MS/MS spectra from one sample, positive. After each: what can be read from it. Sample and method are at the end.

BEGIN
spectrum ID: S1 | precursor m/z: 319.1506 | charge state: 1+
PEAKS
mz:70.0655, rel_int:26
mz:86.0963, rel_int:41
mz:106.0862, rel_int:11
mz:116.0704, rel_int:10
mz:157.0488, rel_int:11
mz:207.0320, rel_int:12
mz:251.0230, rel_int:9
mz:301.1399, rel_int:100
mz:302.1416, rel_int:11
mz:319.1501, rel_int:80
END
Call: Neutral losses: H2O to 301.1399. Fragments with one fitting formula: 116.0704 C5H10NO2+, 106.0862 C4H12NO2+, 86.0963 C5H12N+, 70.0655 C4H8N+. Commonly read as 86.0963 (leucine or isoleucine immonium), 70.0655 (proline immonium), though other structures fit. Retention 7.6 min.

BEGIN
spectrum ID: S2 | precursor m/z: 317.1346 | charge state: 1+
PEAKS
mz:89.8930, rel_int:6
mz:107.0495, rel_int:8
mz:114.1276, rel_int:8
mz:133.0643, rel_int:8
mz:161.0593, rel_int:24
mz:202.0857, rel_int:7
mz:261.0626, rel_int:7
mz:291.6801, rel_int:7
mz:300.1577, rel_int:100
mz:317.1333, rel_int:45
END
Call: Tentative composition C16H22NaO5+. Another ion of the same compound would help confirm this. Much of the strong signal is not assigned to this ion. Retention 8.5 min.

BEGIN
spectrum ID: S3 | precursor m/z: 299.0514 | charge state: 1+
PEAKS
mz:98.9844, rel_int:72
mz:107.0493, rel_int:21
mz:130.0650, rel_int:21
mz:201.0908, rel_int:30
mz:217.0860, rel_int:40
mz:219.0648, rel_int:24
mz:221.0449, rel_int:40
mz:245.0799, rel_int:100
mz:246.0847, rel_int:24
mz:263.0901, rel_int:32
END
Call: Ion formula C14H12NaO6+; adduct and structure open. Another ion of the same compound would help confirm this. Much of the strong signal is not assigned to this ion. Retention 7.9 min.

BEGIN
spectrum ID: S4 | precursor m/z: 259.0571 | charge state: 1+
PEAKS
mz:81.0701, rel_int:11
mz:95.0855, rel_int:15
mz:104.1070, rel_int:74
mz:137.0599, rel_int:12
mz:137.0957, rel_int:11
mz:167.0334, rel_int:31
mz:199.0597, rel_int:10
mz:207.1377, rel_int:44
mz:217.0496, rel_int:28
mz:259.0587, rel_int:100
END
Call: Ion formula C12H12NaO5+; adduct and structure open. Another ion of the same compound would help confirm this. Retention 7.8 min.

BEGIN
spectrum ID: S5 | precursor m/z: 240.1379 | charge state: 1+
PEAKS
mz:59.0497, rel_int:21, ion:C3H7O+
mz:69.0704, rel_int:3
mz:89.0598, rel_int:5
mz:103.0754, rel_int:18
mz:105.0335, rel_int:100, ion:C7H5O+
mz:105.0698, rel_int:26, ion:C8H9+
mz:106.0369, rel_int:8
mz:163.0748, rel_int:26
mz:164.0788, rel_int:6
mz:240.1371, rel_int:33, ion:C16H18NO+ (precursor)
END
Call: Tentative composition C16H18NO+. Retention 8.9 min.

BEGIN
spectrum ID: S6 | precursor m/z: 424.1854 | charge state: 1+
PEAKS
mz:70.0656, rel_int:100, ion:C4H8N+
mz:115.0864, rel_int:86, ion:C5H11N2O+
mz:137.0597, rel_int:10, ion:C8H9O2+
mz:167.0701, rel_int:7, ion:C9H11O3+
mz:217.0849, rel_int:11, ion:C13H13O3+
mz:223.0746, rel_int:23, ion:C15H11O2+
mz:236.1060, rel_int:25, ion:C16H14NO+
mz:249.1110, rel_int:16, ion:C14H17O4+
mz:265.0842, rel_int:17
mz:282.1112, rel_int:27, ion:C17H16NO3+
END
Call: Tentative composition C23H26N3O5+. Retention 7.5 min.

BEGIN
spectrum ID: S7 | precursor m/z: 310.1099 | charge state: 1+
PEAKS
mz:101.0596, rel_int:5, ion:C5H9O2+
mz:109.1017, rel_int:3, ion:C8H13+
mz:205.0862, rel_int:5, ion:C12H13O3+
mz:209.1171, rel_int:21, ion:C12H17O3+
mz:233.0795, rel_int:6, ion:C13H13O4+ (C2H7NS lost)
mz:237.1120, rel_int:15, ion:C13H17O4+ (C2H3NS lost)
mz:261.0754, rel_int:7
mz:277.0704, rel_int:8
mz:279.0852, rel_int:5
mz:310.1092, rel_int:100, ion:C15H20NO4S+ (precursor)
END
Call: [M+NH4]+ of C15H16O4S; best candidate, uncertain: 4-((4-Isopropoxyphenyl)sulfonyl)phenol, CC(C)Oc1ccc(S(=O)(=O)c2ccc(O)cc2)cc1. Likely class: Benzene and substituted derivatives. A better scan would help confirm this. Retention 8.9 min.
Candidates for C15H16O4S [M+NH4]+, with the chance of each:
- 4-((4-Isopropoxyphenyl)sulfonyl)phenol, CC(C)Oc1ccc(S(=O)(=O)c2ccc(O)cc2)cc1 (0.54)
- none of these (0.46)

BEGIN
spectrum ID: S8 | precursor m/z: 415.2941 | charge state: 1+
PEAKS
mz:82.0654, rel_int:17, ion:C5H8N+
mz:95.0606, rel_int:3
mz:100.0759, rel_int:7, ion:C5H10NO+
mz:260.1637, rel_int:3
mz:328.2251, rel_int:100, ion:C21H30NO2+ (C4H9NO lost)
mz:329.2279, rel_int:13
mz:354.2159, rel_int:14
END
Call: Tentative composition C25H39N2O3+. Retention 7.9 min.

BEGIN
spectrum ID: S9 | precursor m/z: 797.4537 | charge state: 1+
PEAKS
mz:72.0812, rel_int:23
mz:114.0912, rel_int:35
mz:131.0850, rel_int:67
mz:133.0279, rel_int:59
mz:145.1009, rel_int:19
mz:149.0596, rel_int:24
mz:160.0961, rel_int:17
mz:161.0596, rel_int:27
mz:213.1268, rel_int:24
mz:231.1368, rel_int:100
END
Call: Fragments with one fitting formula: 145.1009 C11H13+, 131.0850 C10H11+, 114.0912 C6H12NO+, 72.0812 C4H10N+. Retention 8.6 min.

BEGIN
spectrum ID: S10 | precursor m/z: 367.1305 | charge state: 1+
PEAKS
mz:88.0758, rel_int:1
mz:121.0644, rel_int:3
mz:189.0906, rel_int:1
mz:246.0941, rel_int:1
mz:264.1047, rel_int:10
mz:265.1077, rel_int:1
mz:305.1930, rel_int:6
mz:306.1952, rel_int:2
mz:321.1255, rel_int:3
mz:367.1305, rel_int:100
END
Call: Neutral losses: CH2O2 to 321.1255. Fragments with one fitting formula: 88.0758 C4H10NO+. Retention 8.0 min.

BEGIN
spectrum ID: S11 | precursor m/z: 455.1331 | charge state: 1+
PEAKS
mz:137.0592, rel_int:100, ion:C8H9O2+
mz:271.0598, rel_int:41, ion:C15H11O5+
mz:339.2878, rel_int:79
mz:353.0997, rel_int:44
mz:377.1012, rel_int:33, ion:C22H17O6+ (C2H6O3 lost)
mz:379.0798, rel_int:95, ion:C21H15O7+ (C3H8O2 lost)
mz:395.1098, rel_int:47
mz:397.0909, rel_int:88, ion:C21H17O8+ (C3H6O lost)
mz:413.1201, rel_int:57
mz:437.1240, rel_int:34, ion:C24H21O8+ (H2O lost)
END
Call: Tentative composition C24H23O9+. Retention 8.6 min.

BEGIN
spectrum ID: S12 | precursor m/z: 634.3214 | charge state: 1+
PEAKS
mz:70.0656, rel_int:100, ion:C4H8N+
mz:86.0967, rel_int:16, ion:C5H12N+
mz:115.0864, rel_int:29, ion:C5H11N2O+
mz:116.0704, rel_int:54, ion:C5H10NO2+
mz:183.1486, rel_int:19, ion:C10H19N2O+
mz:210.1594, rel_int:21, ion:C11H20N3O+
mz:236.1060, rel_int:69, ion:C16H14NO+
mz:250.1541, rel_int:32, ion:C13H20N3O2+
mz:253.1328, rel_int:17, ion:C16H17N2O+
mz:379.1633, rel_int:16
END
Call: Tentative composition C34H44N5O7+. Retention 7.6 min.

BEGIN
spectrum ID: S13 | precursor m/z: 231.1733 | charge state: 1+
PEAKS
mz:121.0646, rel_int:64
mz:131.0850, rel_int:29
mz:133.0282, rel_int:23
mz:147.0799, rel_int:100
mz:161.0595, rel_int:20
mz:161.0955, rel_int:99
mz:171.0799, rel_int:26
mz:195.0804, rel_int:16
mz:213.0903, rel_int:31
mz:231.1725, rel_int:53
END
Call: Tentative formulas, best first: C16H23O+, score 0.74. Assuming C16H23O+: assigned ions: 161.0955 C11H13O+, 147.0799 C10H11O+, 131.0850 C10H11+, 121.0646 C8H9O+. Retention 8.8 min.

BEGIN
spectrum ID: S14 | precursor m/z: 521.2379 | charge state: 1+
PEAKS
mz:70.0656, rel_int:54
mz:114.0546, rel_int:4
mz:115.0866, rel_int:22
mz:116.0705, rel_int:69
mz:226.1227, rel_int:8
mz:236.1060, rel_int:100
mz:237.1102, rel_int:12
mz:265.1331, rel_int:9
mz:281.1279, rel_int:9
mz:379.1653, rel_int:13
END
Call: Fragments with one fitting formula: 116.0705 C5H10NO2+, 115.0866 C5H11N2O+, 70.0656 C4H8N+. Commonly read as 70.0656 (proline immonium), though other structures fit. Retention 7.5 min.

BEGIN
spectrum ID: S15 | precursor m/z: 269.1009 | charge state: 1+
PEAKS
mz:59.0497, rel_int:7, ion:C3H7O+
mz:69.0703, rel_int:4, ion:C5H9+
mz:136.0610, rel_int:6
mz:145.0282, rel_int:19, ion:C9H5O2+
mz:149.0231, rel_int:5, ion:C8H5O3+
mz:177.0540, rel_int:100, ion:C10H9O3+ (C3H8O3 lost)
mz:178.0569, rel_int:5
mz:180.0403, rel_int:11
mz:195.0645, rel_int:7, ion:C10H11O4+ (C3H6O2 lost)
mz:195.1008, rel_int:6, ion:C11H15O3+ (C2H2O3 lost)
END
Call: C13H17O6+; most likely C13H16O6 as [M+H]+. No structure assigned. Likely class: Cinnamic acids and derivatives. Retention 7.5 min.
Candidates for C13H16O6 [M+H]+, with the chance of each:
- COc1cc(C=CC(=O)O)ccc1OCC(O)CO (0.23)
- 1-feruloyl-glycerol, COc1cc(C=CC(=O)OCC(O)CO)ccc1O (0.16)
- none of these (0.61)

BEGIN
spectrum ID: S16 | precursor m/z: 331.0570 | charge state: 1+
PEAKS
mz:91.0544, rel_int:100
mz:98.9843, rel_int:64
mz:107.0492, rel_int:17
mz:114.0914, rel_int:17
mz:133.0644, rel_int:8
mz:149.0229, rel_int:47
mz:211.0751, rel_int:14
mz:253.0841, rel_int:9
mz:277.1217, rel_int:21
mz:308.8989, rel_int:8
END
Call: Fragments with one fitting formula: 114.0914 C6H12NO+, 107.0492 C7H7O+, 91.0544 C7H7+. Commonly read as 91.0544 (benzyl or tropylium), though other structures fit. Retention 8.4 min.

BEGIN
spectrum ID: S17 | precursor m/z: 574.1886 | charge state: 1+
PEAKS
mz:193.0490, rel_int:4, ion:C10H9O4+
mz:219.0644, rel_int:100, ion:C12H11O4+
mz:220.0677, rel_int:6
mz:221.0437, rel_int:2
mz:243.0644, rel_int:7, ion:C14H11O4+
mz:261.0748, rel_int:48, ion:C14H13O5+
mz:262.0782, rel_int:4
mz:279.0852, rel_int:16, ion:C14H15O6+
END
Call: Tentative composition C28H32NO12+. Retention 8.1 min.

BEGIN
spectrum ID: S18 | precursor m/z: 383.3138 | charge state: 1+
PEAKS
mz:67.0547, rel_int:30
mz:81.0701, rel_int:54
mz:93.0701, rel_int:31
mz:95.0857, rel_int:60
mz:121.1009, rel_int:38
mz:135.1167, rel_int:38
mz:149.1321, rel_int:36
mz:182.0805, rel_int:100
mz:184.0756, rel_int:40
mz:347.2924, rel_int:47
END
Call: Neutral losses: 2 H2O to 347.2924. Fragments with one fitting formula: 149.1321 C11H17+, 135.1167 C10H15+, 121.1009 C9H13+, 95.0857 C7H11+, 93.0701 C7H9+, 81.0701 C6H9+, 67.0547 C5H7+. Retention 8.7 min.

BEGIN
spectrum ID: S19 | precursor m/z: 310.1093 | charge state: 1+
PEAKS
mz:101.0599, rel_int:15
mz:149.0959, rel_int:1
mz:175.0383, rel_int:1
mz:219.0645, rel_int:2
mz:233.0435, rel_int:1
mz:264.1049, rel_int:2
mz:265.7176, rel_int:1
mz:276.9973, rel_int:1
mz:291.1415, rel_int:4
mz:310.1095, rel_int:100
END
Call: Tentative formulas, best first: C15H20NO4S+, score 0.68. The first would be C15H19NO4S as [M+H]+. Assuming C15H20NO4S+: peaks explained: 264.1049 C14H18NO2S+, 219.0645 C12H11O4+, 175.0383 C10H7O3+, 149.0959 C10H13O+, 101.0599 C5H9O2+. Neutral losses: CH2O2 to 264.1049. Retention 8.1 min.

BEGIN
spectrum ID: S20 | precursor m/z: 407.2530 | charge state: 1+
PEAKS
mz:84.0811, rel_int:100, ion:C5H10N+
mz:128.0702, rel_int:12, ion:C6H10NO2+
mz:189.0908, rel_int:11, ion:C12H13O2+
mz:219.1010, rel_int:96, ion:C13H15O3+
mz:260.1637, rel_int:22, ion:C16H22NO2+
mz:263.1634, rel_int:28, ion:C16H23O3+
mz:278.1748, rel_int:7, ion:C16H24NO3+
mz:343.2369, rel_int:17, ion:C21H31N2O2+ (CH2O2 + H2O lost)
mz:344.2233, rel_int:11, ion:C21H30NO3+ (CH5NO2 lost)
mz:389.2424, rel_int:10, ion:C22H33N2O4+ (H2O lost)
END
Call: C22H35N2O5+; most likely C22H34N2O5 as [M+H]+. No structure assigned. Retention 7.7 min.

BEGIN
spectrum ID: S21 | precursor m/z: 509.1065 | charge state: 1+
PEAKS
mz:229.0490, rel_int:100, ion:C13H9O4+
mz:243.0280, rel_int:32, ion:C13H7O5+
mz:258.0525, rel_int:22, ion:C14H10O5+•
mz:417.0586, rel_int:49, ion:C23H13O8+ (C3H8O3 lost)
mz:435.0703, rel_int:80, ion:C23H15O9+ (C3H6O2 lost)
mz:436.0750, rel_int:8
mz:445.0524, rel_int:44
mz:463.0651, rel_int:62, ion:C24H15O10+ (C2H6O lost)
mz:463.4644, rel_int:7
mz:464.0667, rel_int:8
END
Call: Tentative composition C26H21O11+. Retention 8.7 min.
Candidates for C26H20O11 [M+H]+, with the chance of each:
- COC(=O)CC(c1ccc2c(c1)OCO2)c1c(O)cc(O)c2c(=O)c(O)c(-c3ccc(O)c(O)c3)oc12 (0.11)
- COC(=O)CC(c1ccc(C(=O)O)cc1)c1c(O)cc(O)c2c(=O)c(O)c(-c3ccc(O)c(O)c3)oc12 (0.04)
- none of these (0.85)

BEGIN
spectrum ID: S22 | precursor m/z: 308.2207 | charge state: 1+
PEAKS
mz:178.0856, rel_int:5, ion:C10H12NO2+
mz:290.2101, rel_int:100, ion:C18H28NO2+ (H2O lost)
mz:291.2138, rel_int:15
mz:308.2207, rel_int:15, ion:C18H30NO3+ (precursor)
END
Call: C18H30NO3+; most likely C18H29NO3 as [M+H]+. No structure assigned. Retention 8.6 min.
Candidates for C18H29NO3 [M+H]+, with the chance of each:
- O=C(O)CC1(CN2CC3(CCCCC3)CC2=O)CCCCC1 (0.18)
- none of these (0.82)

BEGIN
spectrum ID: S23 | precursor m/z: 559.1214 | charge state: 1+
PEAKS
mz:136.0616, rel_int:25
mz:439.0797, rel_int:54, ion:C26H15O7+
mz:441.0979, rel_int:25, ion:C26H17O7+
mz:451.0797, rel_int:23, ion:C27H15O7+
mz:467.0748, rel_int:99, ion:C27H15O8+ (C3H8O3 lost)
mz:468.0791, rel_int:23
mz:469.0911, rel_int:25, ion:C27H17O8+ (C3H6O3 lost)
mz:495.0683, rel_int:100, ion:C28H15O9+ (C2H8O2 lost)
mz:496.0750, rel_int:26
mz:513.0758, rel_int:70
END
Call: C30H23O11+; most likely C30H22O11 as [M+H]+. No structure assigned. Retention 8.4 min.

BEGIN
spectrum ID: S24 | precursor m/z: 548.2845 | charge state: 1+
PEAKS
mz:72.0812, rel_int:11, ion:C4H10N+
mz:136.0755, rel_int:50, ion:C8H10NO+
mz:159.0914, rel_int:54, ion:C10H11N2+
mz:171.1487, rel_int:11, ion:C9H19N2O+
mz:258.1588, rel_int:69, ion:C15H20N3O+
mz:259.0594, rel_int:39, ion:C14H11O5+
mz:273.0384, rel_int:100, ion:C12H7N3O5+•
mz:274.0458, rel_int:43, ion:C12H8N3O5+
mz:286.1541, rel_int:23, ion:C16H20N3O2+
mz:350.1484, rel_int:25, ion:C20H20N3O3+
END
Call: Tentative composition C30H38N5O5+. Retention 8.7 min.

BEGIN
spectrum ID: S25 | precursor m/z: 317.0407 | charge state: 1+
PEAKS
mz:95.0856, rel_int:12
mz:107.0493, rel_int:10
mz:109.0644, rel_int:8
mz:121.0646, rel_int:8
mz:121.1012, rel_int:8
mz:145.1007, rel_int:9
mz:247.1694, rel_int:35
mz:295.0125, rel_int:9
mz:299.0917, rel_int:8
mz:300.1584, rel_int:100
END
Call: Fragments with one fitting formula: 121.1012 C9H13+, 121.0646 C8H9O+, 107.0493 C7H7O+, 95.0856 C7H11+. Retention 8.1 min.

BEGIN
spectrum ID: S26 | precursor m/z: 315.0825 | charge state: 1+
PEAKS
mz:91.0545, rel_int:58, ion:C7H7+
mz:92.0578, rel_int:38
mz:107.0491, rel_int:100, ion:C7H7O+
mz:133.0644, rel_int:54, ion:C9H9O+
mz:149.0230, rel_int:19, ion:C8H5O3+
mz:150.0265, rel_int:21
mz:257.0415, rel_int:77, ion:C12H10NaO5+ (C3H6O lost)
mz:258.1046, rel_int:6
mz:300.0754, rel_int:6
mz:315.0821, rel_int:78, ion:C15H16NaO6+ (precursor)
END
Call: Tentative composition C15H16NaO6+. Retention 8.4 min.
Candidates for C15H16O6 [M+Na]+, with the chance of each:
- COc1ccc(C=C2C(=O)OC(C)(C)OC2=O)cc1OC (0.11)
- none of these (0.89)

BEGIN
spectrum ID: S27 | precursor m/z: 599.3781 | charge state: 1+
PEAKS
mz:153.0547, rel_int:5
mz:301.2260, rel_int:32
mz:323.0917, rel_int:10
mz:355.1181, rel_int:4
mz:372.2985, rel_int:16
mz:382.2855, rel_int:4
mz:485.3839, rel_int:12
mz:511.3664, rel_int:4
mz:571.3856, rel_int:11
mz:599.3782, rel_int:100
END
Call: Neutral losses: CO to 571.3856. Fragments with one fitting formula: 153.0547 C8H9O3+. Retention 8.2 min.

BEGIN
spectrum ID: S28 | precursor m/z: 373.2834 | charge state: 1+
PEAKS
mz:109.1015, rel_int:6, ion:C8H13+
mz:127.1116, rel_int:14, ion:C8H15O+
mz:133.1010, rel_int:3, ion:C10H13+
mz:147.1169, rel_int:5, ion:C11H15+
mz:167.0701, rel_int:8
mz:175.0750, rel_int:5, ion:C11H11O2+
mz:191.0697, rel_int:3
mz:201.0905, rel_int:3, ion:C13H13O2+
mz:301.2221, rel_int:7
mz:373.2849, rel_int:100, ion:C23H37N2O2+ (precursor)
END
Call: Tentative composition C23H37N2O2+. Retention 8.0 min.

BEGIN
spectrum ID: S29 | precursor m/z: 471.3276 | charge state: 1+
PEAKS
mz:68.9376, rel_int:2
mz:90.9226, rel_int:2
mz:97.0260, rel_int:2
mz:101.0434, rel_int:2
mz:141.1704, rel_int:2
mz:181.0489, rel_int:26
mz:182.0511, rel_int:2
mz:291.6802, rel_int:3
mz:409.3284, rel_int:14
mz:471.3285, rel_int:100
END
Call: Tentative formulas, best first: C24H48NaO7+, score 0.12. Retention 8.4 min.

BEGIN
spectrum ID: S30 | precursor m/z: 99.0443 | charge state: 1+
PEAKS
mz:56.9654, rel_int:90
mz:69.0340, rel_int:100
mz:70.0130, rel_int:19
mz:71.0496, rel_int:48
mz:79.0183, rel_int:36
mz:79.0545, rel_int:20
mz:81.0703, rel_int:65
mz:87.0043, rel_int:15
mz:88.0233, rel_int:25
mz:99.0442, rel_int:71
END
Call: Tentative composition C5H7O2+. Retention 7.4 min.

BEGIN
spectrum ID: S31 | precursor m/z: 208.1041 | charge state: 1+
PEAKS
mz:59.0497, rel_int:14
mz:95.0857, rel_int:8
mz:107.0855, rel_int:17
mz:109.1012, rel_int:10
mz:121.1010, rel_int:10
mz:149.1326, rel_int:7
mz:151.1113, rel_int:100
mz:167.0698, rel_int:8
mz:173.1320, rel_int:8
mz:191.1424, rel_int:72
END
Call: Unknown. Retention 8.3 min.

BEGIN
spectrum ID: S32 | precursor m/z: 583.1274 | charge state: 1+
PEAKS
mz:85.0287, rel_int:23, ion:C4H5O2+
mz:97.0286, rel_int:74, ion:C5H5O2+
mz:276.0624, rel_int:14, ion:C14H12O6+•
mz:319.0435, rel_int:68, ion:C15H11O8+
mz:337.0535, rel_int:20, ion:C15H13O9+
mz:345.0219, rel_int:65, ion:C16H9O9+
mz:361.0551, rel_int:15, ion:C17H13O9+
mz:363.0327, rel_int:100, ion:C16H11O10+
mz:385.0558, rel_int:21, ion:C19H13O9+
mz:403.0638, rel_int:61, ion:C19H15O10+
END
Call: Tentative composition C25H27O16+. Retention 7.8 min.

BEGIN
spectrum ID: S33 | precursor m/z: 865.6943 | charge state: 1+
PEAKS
mz:81.0703, rel_int:22, ion:C6H9+
mz:95.0857, rel_int:18, ion:C7H11+
mz:109.1009, rel_int:14, ion:C8H13+
mz:121.1010, rel_int:15, ion:C9H13+
mz:135.1165, rel_int:15, ion:C10H15+
mz:149.1322, rel_int:12, ion:C11H17+
mz:343.2978, rel_int:21, ion:C24H39O+
mz:361.3080, rel_int:100, ion:C24H41O2+
mz:379.3191, rel_int:54, ion:C24H43O3+
mz:455.3330, rel_int:20
END
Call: Tentative composition C48H97O12+. Another ion of the same compound would help confirm this. Retention 8.9 min.

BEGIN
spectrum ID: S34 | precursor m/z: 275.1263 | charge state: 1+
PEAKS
mz:95.0857, rel_int:41, ion:C7H11+
mz:114.0909, rel_int:17
mz:123.0804, rel_int:12, ion:C8H11O+
mz:124.0391, rel_int:100
mz:135.0807, rel_int:14, ion:C9H11O+
mz:158.0447, rel_int:46
mz:175.0393, rel_int:17, ion:C10H7O3+
mz:187.0759, rel_int:15, ion:C12H11O2+ (C4H8O2 lost)
mz:215.0696, rel_int:11, ion:C13H11O3+ (C3H8O lost)
mz:233.0799, rel_int:97, ion:C13H13O4+ (C3H6 lost)
END
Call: Ion formula C16H19O4+; adduct and structure open. Another ion of the same compound would help confirm this. Retention 8.6 min.

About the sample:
The study covers: Bacteria, Fungi
Acquired on: Q Exactive Plus
Sample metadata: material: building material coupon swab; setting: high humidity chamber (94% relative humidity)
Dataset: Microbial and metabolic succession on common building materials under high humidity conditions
